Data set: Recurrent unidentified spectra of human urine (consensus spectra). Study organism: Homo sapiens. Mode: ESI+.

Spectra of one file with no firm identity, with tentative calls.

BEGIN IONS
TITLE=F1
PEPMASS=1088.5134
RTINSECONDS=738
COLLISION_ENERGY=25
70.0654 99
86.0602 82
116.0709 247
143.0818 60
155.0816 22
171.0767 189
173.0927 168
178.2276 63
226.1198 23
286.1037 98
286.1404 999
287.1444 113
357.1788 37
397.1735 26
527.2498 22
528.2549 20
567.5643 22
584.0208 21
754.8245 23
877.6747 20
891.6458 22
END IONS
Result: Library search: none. No confident formula. Low-mass fragments fit 173.0927 C7H13N2O3+, 171.0767 C7H11N2O3+, 143.0818 C6H11N2O2+, 116.0709 C5H10NO2+, 86.0602 C4H8NO+, 70.0654 C4H8N+.

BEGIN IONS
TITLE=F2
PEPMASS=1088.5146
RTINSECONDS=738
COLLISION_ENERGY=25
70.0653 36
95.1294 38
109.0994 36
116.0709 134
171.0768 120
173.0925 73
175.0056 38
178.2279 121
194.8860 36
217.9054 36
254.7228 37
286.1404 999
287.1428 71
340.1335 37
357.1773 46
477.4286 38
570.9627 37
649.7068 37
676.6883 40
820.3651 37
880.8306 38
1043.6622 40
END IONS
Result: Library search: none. No confident formula. Low-mass fragments fit 173.0925 C7H13N2O3+, 171.0768 C7H11N2O3+, 116.0709 C5H10NO2+.

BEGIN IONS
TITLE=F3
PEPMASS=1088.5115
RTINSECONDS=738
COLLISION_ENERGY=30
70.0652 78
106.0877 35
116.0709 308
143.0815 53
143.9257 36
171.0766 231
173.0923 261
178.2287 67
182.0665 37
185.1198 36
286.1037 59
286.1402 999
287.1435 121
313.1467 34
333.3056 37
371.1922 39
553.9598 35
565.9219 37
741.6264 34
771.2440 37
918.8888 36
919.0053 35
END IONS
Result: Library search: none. No confident formula. Low-mass fragments fit 173.0923 C7H13N2O3+, 171.0766 C7H11N2O3+, 143.0815 C6H11N2O2+, 116.0709 C5H10NO2+, 70.0652 C4H8N+.

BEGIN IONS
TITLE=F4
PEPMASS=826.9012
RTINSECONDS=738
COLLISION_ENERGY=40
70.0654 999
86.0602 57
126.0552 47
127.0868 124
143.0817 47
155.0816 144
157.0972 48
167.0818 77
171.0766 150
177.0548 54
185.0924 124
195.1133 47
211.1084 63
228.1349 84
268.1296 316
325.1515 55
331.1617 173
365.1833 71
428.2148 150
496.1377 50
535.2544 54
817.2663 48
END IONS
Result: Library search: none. No confident formula. Low-mass fragments fit 171.0766 C7H11N2O3+, 167.0818 C8H11N2O2+, 155.0816 C7H11N2O2+, 127.0868 C6H11N2O+, 86.0602 C4H8NO+, 70.0654 C4H8N+. Commonly read as 70.0654 (proline immonium), though other structures fit.

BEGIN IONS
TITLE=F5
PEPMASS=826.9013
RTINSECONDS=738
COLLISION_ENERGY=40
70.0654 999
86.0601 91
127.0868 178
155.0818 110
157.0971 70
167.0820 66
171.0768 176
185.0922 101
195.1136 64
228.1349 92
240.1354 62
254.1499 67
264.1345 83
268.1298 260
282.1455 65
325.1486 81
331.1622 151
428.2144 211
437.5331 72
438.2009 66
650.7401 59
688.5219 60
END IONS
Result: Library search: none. No confident formula. Low-mass fragments fit 171.0768 C7H11N2O3+, 167.0820 C8H11N2O2+, 157.0971 C7H13N2O2+, 155.0818 C7H11N2O2+, 127.0868 C6H11N2O+, 86.0601 C4H8NO+, 70.0654 C4H8N+. Commonly read as 70.0654 (proline immonium), though other structures fit.

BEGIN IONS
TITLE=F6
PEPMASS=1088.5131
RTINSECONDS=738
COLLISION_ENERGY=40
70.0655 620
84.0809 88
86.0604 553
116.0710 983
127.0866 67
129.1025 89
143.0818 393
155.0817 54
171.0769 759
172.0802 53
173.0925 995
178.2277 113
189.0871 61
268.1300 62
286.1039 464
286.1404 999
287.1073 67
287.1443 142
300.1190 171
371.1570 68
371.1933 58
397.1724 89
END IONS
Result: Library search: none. No confident formula. Low-mass fragments fit 173.0925 C7H13N2O3+, 171.0769 C7H11N2O3+, 155.0817 C7H11N2O2+, 143.0818 C6H11N2O2+, 129.1025 C6H13N2O+, 127.0866 C6H11N2O+, 116.0710 C5H10NO2+, 86.0604 C4H8NO+, 84.0809 C5H10N+, 70.0655 C4H8N+. Commonly read as 70.0655 (proline immonium), though other structures fit.

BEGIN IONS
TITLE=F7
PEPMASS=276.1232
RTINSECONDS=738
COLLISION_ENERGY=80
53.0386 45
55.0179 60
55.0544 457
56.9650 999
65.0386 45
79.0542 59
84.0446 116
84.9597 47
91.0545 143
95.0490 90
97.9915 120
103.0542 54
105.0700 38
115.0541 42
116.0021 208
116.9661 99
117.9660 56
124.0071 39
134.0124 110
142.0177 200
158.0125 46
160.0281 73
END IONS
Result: Reads as calcium adduct ion (CaC9H22N3O4+). (p = 0.53)

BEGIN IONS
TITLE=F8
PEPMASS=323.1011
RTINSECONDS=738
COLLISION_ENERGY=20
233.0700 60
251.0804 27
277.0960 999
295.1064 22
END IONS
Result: Likely metal adduct ion. This scan alone may not settle the call. (p = 0.68)
